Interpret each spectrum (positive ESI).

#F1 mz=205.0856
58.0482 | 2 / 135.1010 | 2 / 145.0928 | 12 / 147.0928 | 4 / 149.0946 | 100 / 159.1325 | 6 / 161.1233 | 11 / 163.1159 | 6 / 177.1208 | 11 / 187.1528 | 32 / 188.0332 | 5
Ion formula probably C12H13O3+. A better scan would help confirm this. tR 208 s.

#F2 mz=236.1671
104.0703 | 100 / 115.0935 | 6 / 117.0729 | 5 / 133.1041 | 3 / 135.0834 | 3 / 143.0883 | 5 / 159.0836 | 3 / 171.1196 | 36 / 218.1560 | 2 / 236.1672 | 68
Formula candidates: C11H26NO2S+, score 0.72. The first would be C11H25NO2S as [M+H]+. If C11H26NO2S+: fragments: 171.1196 C10H19S+, 143.0883 C8H15S+, 117.0729 C6H13S+, 104.0703 C4H10NO2+. tR 204 s.

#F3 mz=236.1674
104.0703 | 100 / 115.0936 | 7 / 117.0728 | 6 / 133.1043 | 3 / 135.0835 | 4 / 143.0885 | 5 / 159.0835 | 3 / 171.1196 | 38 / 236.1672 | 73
Formula candidates: C11H26NO2S+, score 0.77. The first would be C11H25NO2S as [M+H]+. If C11H26NO2S+: main product ions: 171.1196 C10H19S+, 143.0885 C8H15S+, 135.0835 C6H15OS+, 117.0728 C6H13S+, 104.0703 C4H10NO2+. tR 216 s.

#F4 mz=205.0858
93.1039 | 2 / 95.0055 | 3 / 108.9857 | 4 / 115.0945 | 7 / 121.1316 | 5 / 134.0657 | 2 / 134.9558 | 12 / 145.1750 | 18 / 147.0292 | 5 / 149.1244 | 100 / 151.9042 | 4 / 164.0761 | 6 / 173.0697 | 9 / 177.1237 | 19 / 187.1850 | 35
Ion formula probably C12H13O3+. A better scan would help confirm this. Some main peaks are unassigned, so the spectrum may be mixed. tR 173 s.

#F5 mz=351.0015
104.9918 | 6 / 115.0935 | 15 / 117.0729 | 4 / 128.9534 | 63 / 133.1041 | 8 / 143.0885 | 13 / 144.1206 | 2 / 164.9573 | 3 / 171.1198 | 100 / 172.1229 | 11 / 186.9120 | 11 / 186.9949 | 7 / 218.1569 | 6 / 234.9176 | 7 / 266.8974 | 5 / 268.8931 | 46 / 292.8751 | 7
Probably not a sample metabolite as such: salt cluster ion, C8H12O8Na5+. A better scan would help confirm this. Confidence 0.95. tR 165 s.

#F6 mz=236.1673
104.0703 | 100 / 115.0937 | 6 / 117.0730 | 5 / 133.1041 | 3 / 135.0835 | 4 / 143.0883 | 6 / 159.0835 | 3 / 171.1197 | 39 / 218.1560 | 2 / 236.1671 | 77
Formula candidates: C11H26NO2S+, score 0.77. The first would be C11H25NO2S as [M+H]+. If C11H26NO2S+: assigned ions: 171.1197 C10H19S+, 143.0883 C8H15S+, 117.0730 C6H13S+, 104.0703 C4H10NO2+. tR 193 s.

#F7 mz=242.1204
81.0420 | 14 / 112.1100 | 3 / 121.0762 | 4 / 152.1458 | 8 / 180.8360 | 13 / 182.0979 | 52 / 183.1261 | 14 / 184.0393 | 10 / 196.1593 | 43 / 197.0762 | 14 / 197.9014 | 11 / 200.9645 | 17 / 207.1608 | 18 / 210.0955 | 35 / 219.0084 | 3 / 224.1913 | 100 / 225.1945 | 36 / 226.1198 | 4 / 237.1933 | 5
Precursor loses CH4O to 210.0955, C2H4O2 to 182.0979. tR 244 s.

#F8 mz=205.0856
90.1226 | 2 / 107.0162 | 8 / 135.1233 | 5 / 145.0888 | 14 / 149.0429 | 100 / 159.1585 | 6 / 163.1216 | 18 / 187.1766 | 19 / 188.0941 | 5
Ion formula probably C12H13O3+. A better scan would help confirm this. Some main peaks are unassigned, so the spectrum may be mixed. tR 185 s.

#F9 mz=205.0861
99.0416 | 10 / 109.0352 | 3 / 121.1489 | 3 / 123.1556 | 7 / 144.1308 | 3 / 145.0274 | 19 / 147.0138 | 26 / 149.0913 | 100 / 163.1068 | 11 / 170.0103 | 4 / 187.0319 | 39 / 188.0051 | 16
Composition C12H13O3+; not identified further. A better scan would help confirm this. Some main peaks are unassigned, so the spectrum may be mixed. tR 165 s.

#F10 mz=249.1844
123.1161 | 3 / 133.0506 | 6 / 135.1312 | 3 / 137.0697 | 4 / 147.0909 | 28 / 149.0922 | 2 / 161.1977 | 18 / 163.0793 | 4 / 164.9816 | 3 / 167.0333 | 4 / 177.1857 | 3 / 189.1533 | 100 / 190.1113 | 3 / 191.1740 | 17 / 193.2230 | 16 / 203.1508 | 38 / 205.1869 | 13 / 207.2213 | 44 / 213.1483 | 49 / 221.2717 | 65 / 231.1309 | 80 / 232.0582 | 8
Composition C16H25O2+; not identified further. A better scan would help confirm this. Some main peaks are unassigned, so the spectrum may be mixed. tR 255 s.

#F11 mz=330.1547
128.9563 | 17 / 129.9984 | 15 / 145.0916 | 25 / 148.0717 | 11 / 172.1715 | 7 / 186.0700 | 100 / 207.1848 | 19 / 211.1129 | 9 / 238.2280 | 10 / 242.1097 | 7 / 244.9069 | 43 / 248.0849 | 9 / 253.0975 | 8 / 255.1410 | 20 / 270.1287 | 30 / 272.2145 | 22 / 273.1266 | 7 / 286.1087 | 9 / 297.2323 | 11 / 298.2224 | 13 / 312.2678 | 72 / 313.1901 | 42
Fragments with one fitting formula: 172.1715 C10H22NO+. tR 170 s.

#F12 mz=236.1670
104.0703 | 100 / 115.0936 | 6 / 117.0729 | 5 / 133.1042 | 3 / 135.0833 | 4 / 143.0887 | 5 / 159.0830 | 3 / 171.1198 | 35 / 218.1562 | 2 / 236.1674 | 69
Formula candidates: C11H26NO2S+, score 0.72. The first would be C11H25NO2S as [M+H]+. If C11H26NO2S+: fragments: 171.1198 C10H19S+, 143.0887 C8H15S+, 117.0729 C6H13S+, 104.0703 C4H10NO2+. tR 233 s.

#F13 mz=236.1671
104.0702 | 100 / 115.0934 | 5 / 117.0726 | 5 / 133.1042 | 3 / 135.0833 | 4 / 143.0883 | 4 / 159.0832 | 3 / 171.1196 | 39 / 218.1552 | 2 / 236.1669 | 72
Formula candidates: C11H26NO2S+, score 0.29. Fragments with one fitting formula: 104.0702 C4H10NO2+. tR 181 s.

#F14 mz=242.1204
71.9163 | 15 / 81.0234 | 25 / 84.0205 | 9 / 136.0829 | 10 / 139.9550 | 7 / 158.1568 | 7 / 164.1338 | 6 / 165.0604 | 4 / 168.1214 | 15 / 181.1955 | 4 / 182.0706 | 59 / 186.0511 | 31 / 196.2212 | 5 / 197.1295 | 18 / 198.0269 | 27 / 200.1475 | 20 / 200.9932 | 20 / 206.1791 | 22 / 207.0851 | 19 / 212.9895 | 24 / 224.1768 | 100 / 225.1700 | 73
Precursor loses H2O + NH3 to 207.0851, C2H2O3 to 168.1214. tR 199 s.

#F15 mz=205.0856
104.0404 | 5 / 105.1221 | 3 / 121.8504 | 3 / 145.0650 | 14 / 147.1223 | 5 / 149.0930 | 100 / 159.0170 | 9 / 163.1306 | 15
Ion formula probably C12H13O3+. A better scan would help confirm this. Some main peaks are unassigned, so the spectrum may be mixed. tR 230 s.

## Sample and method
Mass spectrometer: LTQ Velos ETD
Run type: blank
Method: lipidomics LC-MS/MS positive mode
Title: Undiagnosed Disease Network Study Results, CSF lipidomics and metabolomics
